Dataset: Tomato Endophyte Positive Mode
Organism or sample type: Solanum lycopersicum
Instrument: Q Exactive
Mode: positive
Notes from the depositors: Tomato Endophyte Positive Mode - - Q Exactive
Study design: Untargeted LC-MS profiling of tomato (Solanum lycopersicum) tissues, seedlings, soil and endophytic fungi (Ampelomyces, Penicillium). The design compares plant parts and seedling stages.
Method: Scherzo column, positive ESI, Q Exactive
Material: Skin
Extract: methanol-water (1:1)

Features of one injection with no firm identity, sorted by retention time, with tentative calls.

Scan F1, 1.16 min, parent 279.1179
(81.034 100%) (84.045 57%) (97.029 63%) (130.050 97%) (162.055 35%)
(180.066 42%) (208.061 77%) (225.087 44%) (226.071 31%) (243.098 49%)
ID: Losses from the precursor: 2 H2O to 243.098, 3 H2O to 225.087. Fragments with one fitting formula: 130.050 C5H8NO3+, 97.029 C5H5O2+, 84.045 C4H6NO+, 81.034 C5H5O+. Often a marker: 84.045 (glutamate or glutamine fragment); isomers are possible. Formula: undetermined. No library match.

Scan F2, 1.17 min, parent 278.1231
(73.029 29%)[C3H5O2+] (111.044 14%)[C6H7O2+] (113.023 19%)[C5H5O3+] (155.034 32%) (157.050 15%)[C7H9O4+]
(173.045 25%)[C7H9O5+] (183.029 14%)[C8H7O5+] (201.040 24%)[C8H9O6+] (219.050 17%)[C8H11O7+] (278.123 100%)[C11H20NO7+ (precursor)]
ID: Composition C11H20NO7+; not identified further. Confidence 0.91.
Chance of each structure for C11H20NO7 [M]+: C[N+](C)(C)CCOC(=O)CC(O)(CC(=O)O)C(=O)O, p=0.30; C[N+](C)(C)CCOC(=O)C(O)(CC(=O)O)CC(=O)O, p=0.26; C[N+](C)(C)CCOC(=O)CC(C(=O)O)C(O)C(=O)O, p=0.06; C[N+](C)(C)CCOC(=O)C(O)C(CC(=O)O)C(=O)O, p=0.05; other, p=0.33

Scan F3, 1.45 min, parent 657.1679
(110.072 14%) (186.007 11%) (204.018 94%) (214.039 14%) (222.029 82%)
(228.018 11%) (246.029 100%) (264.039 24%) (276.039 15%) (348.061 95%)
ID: Fragments with one fitting formula: 110.072 C5H8N3+. Formula candidates: C23H30N8O13P+ (100% of fragment height). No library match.

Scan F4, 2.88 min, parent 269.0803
(84.045 49%)[C4H6NO+] (122.027 62%)[C3H8NO2S+] (129.066 10%)[C5H9N2O2+] (130.050 22%)[C5H8NO3+] (136.062 63%)
(137.067 48%) (140.038 100%)[C3H10NO3S+] (188.038 15%)[C7H10NO3S+] (251.070 9%)[C8H15N2O5S+] (269.080 19%)[C8H17N2O6S+ (precursor)]
ID: Best ion formula, uncertain: C8H17N2O6S+. Confidence 0.55.

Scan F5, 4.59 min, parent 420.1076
(76.022 78%)[C2H6NS+] (84.045 23%)[C4H6NO+] (113.023 28%)[C5H5O3+] (116.017 25%)[C4H6NOS+] (130.050 13%)[C5H8NO3+]
(144.012 18%)[C5H6NO2S+] (162.022 60%)[C5H8NO3S+] (179.049 100%) (233.059 20%)[C8H13N2O4S+] (308.091 24%)[C10H18N3O6S+]
ID: Likely formula C15H21N3O9S ([M+H]+, ion C15H22N3O9S+). Confidence 0.90.

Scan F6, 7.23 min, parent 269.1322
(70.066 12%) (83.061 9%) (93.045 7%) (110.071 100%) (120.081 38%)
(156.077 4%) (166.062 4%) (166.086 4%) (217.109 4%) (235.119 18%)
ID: Fragments with one fitting formula: 120.081 C8H10N+, 110.071 C5H8N3+, 93.045 C5H5N2+, 83.061 C4H7N2+, 70.066 C4H8N+. Often a marker: 120.081 (phenylalanine immonium), 110.071 (histidine immonium); isomers are possible. Formula: undetermined. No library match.

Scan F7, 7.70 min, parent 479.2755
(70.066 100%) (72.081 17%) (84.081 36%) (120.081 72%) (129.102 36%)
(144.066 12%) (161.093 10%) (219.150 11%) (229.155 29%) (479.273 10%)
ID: Fragments with one fitting formula: 161.093 C6H13N2O3+, 144.066 C6H10NO3+, 129.102 C6H13N2O+, 120.081 C8H10N+, 84.081 C5H10N+, 72.081 C4H10N+, 70.066 C4H8N+. Often a marker: 120.081 (phenylalanine immonium), 84.081 (lysine or pipecolate immonium), 70.066 (proline immonium); isomers are possible. Formula candidates: C25H39N2O7+ (92% of fragment height). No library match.

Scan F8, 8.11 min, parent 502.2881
(70.066 9%)[C4H8N+] (72.081 12%)[C4H10N+] (84.045 21%)[C4H6NO+] (86.097 100%)[C5H12N+] (144.066 62%)[C6H10NO3+]
(161.092 79%)[C6H13N2O3+] (185.165 10%)[C10H21N2O+] (201.124 53%)[C9H17N2O3+] (229.119 23%)[C10H17N2O4+] (274.176 32%)[C12H24N3O4+]
ID: Best ion formula, uncertain: C22H40N5O8+. Confidence 0.80.

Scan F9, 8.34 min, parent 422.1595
(74.006 13%)[C2H4NS+] (84.045 17%)[C4H6NO+] (86.097 19%)[C5H12N+] (115.076 100%)[C6H11O2+] (116.017 12%)[C4H6NOS+]
(162.022 22%)[C5H8NO3S+] (190.090 35%)[C8H16NO2S+] (276.090 29%)[C11H18NO5S+] (293.117 22%)[C11H21N2O5S+] (347.127 12%)[C14H23N2O6S+]
ID: Best ion formula, uncertain: C16H28N3O8S+. Class: Carboxylic acids and derivatives. Confidence 0.63.

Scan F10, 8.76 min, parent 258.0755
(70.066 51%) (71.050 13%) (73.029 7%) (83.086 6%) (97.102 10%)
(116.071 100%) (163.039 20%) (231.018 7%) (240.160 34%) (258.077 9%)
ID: Fragments with one fitting formula: 116.071 C5H10NO2+, 83.086 C6H11+, 73.029 C3H5O2+, 71.050 C4H7O+, 70.066 C4H8N+. Often a marker: 70.066 (proline immonium); isomers are possible. Formula: undetermined. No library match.

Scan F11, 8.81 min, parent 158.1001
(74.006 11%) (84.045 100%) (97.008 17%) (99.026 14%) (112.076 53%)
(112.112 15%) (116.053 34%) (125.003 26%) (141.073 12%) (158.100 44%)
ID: Best ion formula, uncertain: C8H16NS+. Possibly formed in the source. Much of the strong signal is not assigned to this ion.

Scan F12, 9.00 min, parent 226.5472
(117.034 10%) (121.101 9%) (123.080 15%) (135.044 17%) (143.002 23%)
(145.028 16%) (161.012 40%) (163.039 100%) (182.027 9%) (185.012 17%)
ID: Formula: undetermined. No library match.

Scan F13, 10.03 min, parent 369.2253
(81.070 8%)[C6H9+] (93.070 6%)[C7H9+] (95.086 6%)[C7H11+] (99.080 6%)[C6H11O+] (107.086 5%)[C8H11+]
(123.042 5%)[C5H8NaO2+] (141.128 14%)[C9H17O+] (277.216 16%)[C18H29O2+] (295.226 24%)[C18H31O3+] (369.226 100%)[C18H34NaO6+ (precursor)]
ID: Best ion formula, uncertain: C18H34NaO6+. The call may need more than this one scan. Confidence 0.59.

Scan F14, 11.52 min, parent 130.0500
(84.045 100%)[C4H6NO+] (84.081 3%) (87.004 10%) (112.076 2%) (113.964 4%)
(130.050 13%)[C5H8NO3+ (precursor)]
ID: Likely formula C5H7NO3 ([M+H]+, ion C5H8NO3+). Confidence 0.88.
Chance of each structure for C5H7NO3 [M+H]+: Pyroglutamic acid, O=C1CCC(C(=O)O)N1, p=0.12; other, p=0.88
